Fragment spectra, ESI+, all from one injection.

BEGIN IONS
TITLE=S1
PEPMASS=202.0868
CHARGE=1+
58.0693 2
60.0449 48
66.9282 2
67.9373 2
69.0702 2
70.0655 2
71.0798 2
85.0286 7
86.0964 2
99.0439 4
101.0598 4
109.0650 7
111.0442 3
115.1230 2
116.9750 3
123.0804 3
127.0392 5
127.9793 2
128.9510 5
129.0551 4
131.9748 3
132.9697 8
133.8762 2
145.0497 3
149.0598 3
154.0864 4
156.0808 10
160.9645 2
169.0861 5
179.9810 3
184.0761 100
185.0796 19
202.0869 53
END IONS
Precursor loses H2O to 184.0761. Candidate ion formulas, none certain: C12H12NO2+ (score 0.90, explains 60%). Assuming C12H12NO2+: peaks explained: 184.0761 C12H10NO+, 156.0808 C11H10N+, 109.0650 C7H9O+, 85.0286 C4H5O2+, 60.0449 C2H6NO+. It comes off at 59 s.

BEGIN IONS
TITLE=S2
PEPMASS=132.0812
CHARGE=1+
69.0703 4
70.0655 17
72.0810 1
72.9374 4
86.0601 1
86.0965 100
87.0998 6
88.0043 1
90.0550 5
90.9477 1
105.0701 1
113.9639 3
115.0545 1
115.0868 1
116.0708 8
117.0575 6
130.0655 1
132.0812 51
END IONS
Tentative composition C9H10N+. Much of the strong signal is not assigned to this ion. It comes off at 61 s.

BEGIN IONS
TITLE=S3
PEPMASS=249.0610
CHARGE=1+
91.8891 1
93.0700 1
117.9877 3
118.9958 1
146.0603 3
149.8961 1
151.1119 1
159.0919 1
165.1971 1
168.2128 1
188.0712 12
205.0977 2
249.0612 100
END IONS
Unknown. It comes off at 62 s.

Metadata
Sample origin: Homo sapiens
Mass spectrometer: Q Exactive
Study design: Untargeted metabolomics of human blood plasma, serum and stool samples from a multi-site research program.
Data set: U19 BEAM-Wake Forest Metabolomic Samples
